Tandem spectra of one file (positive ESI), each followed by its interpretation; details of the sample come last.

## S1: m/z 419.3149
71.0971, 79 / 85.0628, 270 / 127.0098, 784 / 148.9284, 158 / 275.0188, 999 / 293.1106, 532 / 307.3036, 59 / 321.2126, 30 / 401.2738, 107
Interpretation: The ion is C26H43O4+. This scan alone may not settle the call. Some main peaks are unassigned, so the spectrum may be mixed. RT 13.5 min.

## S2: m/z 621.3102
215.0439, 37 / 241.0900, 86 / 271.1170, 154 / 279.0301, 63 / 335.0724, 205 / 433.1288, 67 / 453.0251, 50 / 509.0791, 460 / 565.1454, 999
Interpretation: The ion is C33H51O7P2+. This scan alone may not settle the call. Some main peaks are unassigned, so the spectrum may be mixed. RT 13.7 min.

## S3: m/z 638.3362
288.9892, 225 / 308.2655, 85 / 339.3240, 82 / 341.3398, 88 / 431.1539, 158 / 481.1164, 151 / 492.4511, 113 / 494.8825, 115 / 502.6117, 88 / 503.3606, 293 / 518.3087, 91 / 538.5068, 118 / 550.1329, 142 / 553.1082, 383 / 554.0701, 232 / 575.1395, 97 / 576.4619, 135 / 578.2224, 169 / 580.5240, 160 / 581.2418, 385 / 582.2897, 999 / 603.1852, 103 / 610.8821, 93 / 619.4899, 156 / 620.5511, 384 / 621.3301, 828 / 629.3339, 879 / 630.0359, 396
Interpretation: Best ion formula, uncertain: C33H54NO7P2+. This ion alone may not settle the call. Some main peaks are unassigned, so the spectrum may be mixed. RT 12.9 min.

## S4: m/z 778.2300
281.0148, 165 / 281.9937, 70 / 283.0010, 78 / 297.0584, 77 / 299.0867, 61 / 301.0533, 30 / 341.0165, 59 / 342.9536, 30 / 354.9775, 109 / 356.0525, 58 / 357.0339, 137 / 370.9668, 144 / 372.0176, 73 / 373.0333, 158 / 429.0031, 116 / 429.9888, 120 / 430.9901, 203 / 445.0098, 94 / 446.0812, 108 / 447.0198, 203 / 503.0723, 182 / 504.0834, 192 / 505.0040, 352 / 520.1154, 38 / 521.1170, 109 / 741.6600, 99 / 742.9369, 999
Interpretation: Reads as siloxane background ion. This scan alone may not settle the call. RT 13.8 min.

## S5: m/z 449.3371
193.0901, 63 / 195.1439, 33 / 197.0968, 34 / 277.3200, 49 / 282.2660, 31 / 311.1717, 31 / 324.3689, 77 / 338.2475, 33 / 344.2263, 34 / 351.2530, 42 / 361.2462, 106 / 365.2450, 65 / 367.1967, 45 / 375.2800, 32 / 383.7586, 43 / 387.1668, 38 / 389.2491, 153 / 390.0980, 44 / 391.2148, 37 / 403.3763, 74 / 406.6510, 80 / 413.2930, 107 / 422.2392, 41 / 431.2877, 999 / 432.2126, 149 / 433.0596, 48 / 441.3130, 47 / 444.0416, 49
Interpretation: Best ion formula, uncertain: C26H45N2O4+. This scan alone may not settle the call. Some main peaks are unassigned, so the spectrum may be mixed. RT 13.7 min.

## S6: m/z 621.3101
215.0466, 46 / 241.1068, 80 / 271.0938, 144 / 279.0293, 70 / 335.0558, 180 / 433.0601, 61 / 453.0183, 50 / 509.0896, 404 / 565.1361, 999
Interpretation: The ion is C33H51O7P2+. This scan alone may not settle the call. Some main peaks are unassigned, so the spectrum may be mixed. RT 13.2 min.

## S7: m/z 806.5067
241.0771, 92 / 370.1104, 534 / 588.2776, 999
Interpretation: Best ion formula, uncertain: C48H69N3NaO6+. This scan alone may not settle the call. Some main peaks are unassigned, so the spectrum may be mixed. RT 14.2 min.

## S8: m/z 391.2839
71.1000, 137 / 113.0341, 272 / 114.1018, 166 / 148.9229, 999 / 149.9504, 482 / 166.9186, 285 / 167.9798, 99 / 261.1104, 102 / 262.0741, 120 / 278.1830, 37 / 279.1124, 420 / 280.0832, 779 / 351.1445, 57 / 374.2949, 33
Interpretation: Best ion formula, uncertain: C24H39O4+. This scan alone may not settle the call. Some main peaks are unassigned, so the spectrum may be mixed. RT 13.2 min.

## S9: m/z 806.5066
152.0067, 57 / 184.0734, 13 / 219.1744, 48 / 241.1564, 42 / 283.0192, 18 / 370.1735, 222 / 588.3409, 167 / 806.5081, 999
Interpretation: Tentatively CC(C)Cc1cc(Cn2c(=O)n(Cc3cc(CC(C)C)c(O)c(C(C)(C)C)c3)c(=O)n(Cc3cc(CC(C)C)c(O)c(C(C)(C)C)c3)c2=O)cc(C(C)(C)C)c1O or a related isomer (C48H69N3O6, [M+Na]+). Likely class: Benzene and substituted derivatives. RT 14.3 min.
Chance of each structure for C48H69N3O6 [M+Na]+: Irganox 3114, CC(C)(C)c1cc(Cn2c(=O)n(Cc3cc(C(C)(C)C)c(O)c(C(C)(C)C)c3)c(=O)n(Cc3cc(C(C)(C)C)c(O)c(C(C)(C)C)c3)c2=O)cc(C(C)(C)C)c1O (0.30); CC(C)Cc1cc(Cn2c(=O)n(Cc3cc(CC(C)C)c(O)c(C(C)(C)C)c3)c(=O)n(Cc3cc(CC(C)C)c(O)c(C(C)(C)C)c3)c2=O)cc(C(C)(C)C)c1O (0.03); none of these (0.67)
Fragment ions: 152.0067 = C3H3N3NaO3+; 184.0734 = C10H11NNaO+; 219.1744 = C15H23O+; 241.1564 = C15H22NaO+; 370.1735 = C18H25N3NaO4+; 588.3409 = C33H47N3NaO5+; 806.5081 = precursor

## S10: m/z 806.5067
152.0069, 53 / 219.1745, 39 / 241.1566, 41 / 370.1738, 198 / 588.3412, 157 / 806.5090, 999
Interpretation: Tentatively CC(C)Cc1cc(Cn2c(=O)n(Cc3cc(CC(C)C)c(O)c(C(C)(C)C)c3)c(=O)n(Cc3cc(CC(C)C)c(O)c(C(C)(C)C)c3)c2=O)cc(C(C)(C)C)c1O or a related isomer (C48H69N3O6, [M+Na]+). Likely class: Benzene and substituted derivatives. RT 14.2 min.
Chance of each structure for C48H69N3O6 [M+Na]+: Irganox 3114, CC(C)(C)c1cc(Cn2c(=O)n(Cc3cc(C(C)(C)C)c(O)c(C(C)(C)C)c3)c(=O)n(Cc3cc(C(C)(C)C)c(O)c(C(C)(C)C)c3)c2=O)cc(C(C)(C)C)c1O (0.30); CC(C)Cc1cc(Cn2c(=O)n(Cc3cc(CC(C)C)c(O)c(C(C)(C)C)c3)c(=O)n(Cc3cc(CC(C)C)c(O)c(C(C)(C)C)c3)c2=O)cc(C(C)(C)C)c1O (0.03); none of these (0.67)
Fragment ions: 152.0069 = C3H3N3NaO3+; 219.1745 = C15H23O+; 241.1566 = C15H22NaO+; 370.1738 = C18H25N3NaO4+; 588.3412 = C33H47N3NaO5+; 806.5090 = precursor

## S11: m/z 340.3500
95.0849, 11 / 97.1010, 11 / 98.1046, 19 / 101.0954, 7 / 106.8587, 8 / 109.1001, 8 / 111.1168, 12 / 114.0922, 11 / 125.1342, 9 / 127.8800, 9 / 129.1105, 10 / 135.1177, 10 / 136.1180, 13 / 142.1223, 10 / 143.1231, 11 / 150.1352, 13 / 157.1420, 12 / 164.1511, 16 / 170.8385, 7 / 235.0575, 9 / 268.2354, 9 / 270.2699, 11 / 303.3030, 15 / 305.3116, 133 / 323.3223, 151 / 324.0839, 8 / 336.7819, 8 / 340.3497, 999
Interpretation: By mass alone: 111.1168 C8H15+, 97.1010 C7H13+. No formula scored well. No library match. RT 14.0 min.

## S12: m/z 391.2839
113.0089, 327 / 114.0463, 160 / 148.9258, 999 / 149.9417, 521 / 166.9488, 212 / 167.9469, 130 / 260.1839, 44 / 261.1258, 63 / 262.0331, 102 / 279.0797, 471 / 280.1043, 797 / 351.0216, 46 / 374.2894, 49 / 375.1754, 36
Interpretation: Best ion formula, uncertain: C24H39O4+. This scan alone may not settle the call. Some main peaks are unassigned, so the spectrum may be mixed. RT 13.7 min.

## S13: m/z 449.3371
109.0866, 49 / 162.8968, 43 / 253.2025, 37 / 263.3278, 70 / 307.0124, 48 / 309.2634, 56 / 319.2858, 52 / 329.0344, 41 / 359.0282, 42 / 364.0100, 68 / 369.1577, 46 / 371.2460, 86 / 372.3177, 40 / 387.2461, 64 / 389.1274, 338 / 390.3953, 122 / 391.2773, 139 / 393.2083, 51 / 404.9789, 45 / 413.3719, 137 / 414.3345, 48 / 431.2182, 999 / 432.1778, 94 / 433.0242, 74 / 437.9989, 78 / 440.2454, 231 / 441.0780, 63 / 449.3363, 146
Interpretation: Best ion formula, uncertain: C26H45N2O4+. This scan alone may not settle the call. Some main peaks are unassigned, so the spectrum may be mixed. RT 13.2 min.

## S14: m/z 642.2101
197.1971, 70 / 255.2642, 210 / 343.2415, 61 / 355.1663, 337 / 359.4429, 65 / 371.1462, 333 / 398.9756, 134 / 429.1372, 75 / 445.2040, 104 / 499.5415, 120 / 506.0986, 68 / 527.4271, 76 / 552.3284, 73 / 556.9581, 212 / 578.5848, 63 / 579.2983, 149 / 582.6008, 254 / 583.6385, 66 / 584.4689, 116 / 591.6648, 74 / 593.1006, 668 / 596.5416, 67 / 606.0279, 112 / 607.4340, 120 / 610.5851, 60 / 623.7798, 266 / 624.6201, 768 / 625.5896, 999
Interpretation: Reads as siloxane background ion. This scan alone may not settle the call. RT 13.3 min.

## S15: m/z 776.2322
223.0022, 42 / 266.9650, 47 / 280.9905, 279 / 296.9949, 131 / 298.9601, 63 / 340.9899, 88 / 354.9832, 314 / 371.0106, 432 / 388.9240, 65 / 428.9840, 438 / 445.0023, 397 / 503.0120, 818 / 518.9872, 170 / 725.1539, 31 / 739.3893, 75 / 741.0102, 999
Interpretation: Reads as siloxane background ion. This scan alone may not settle the call. RT 13.8 min.

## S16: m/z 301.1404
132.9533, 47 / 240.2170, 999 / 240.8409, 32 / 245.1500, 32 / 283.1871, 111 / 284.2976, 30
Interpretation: Best ion formula, uncertain: C16H22NaO4+. This scan alone may not settle the call. Some main peaks are unassigned, so the spectrum may be mixed. RT 14.0 min.

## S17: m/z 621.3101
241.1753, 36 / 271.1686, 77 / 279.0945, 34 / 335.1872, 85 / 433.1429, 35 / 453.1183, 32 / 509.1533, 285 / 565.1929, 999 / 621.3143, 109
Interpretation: The ion is C33H51O7P2+. This scan alone may not settle the call. Some main peaks are unassigned, so the spectrum may be mixed. RT 13.0 min.

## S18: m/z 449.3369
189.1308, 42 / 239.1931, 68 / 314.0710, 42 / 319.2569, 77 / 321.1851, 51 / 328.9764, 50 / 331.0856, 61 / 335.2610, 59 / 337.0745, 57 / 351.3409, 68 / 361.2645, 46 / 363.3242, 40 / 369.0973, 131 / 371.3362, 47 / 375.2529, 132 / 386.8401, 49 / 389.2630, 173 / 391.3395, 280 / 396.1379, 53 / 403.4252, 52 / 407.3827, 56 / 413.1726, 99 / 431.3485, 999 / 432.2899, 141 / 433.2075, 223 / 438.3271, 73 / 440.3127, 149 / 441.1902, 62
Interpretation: Best ion formula, uncertain: C26H45N2O4+. This scan alone may not settle the call. Some main peaks are unassigned, so the spectrum may be mixed. RT 14.1 min.

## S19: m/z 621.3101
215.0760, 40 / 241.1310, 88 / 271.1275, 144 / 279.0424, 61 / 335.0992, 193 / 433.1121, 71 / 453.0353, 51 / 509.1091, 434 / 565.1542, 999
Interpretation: The ion is C33H51O7P2+. This scan alone may not settle the call. Some main peaks are unassigned, so the spectrum may be mixed. RT 12.8 min.

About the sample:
Organism: Homo sapiens
MS platform: LTQ Velos ETD
Study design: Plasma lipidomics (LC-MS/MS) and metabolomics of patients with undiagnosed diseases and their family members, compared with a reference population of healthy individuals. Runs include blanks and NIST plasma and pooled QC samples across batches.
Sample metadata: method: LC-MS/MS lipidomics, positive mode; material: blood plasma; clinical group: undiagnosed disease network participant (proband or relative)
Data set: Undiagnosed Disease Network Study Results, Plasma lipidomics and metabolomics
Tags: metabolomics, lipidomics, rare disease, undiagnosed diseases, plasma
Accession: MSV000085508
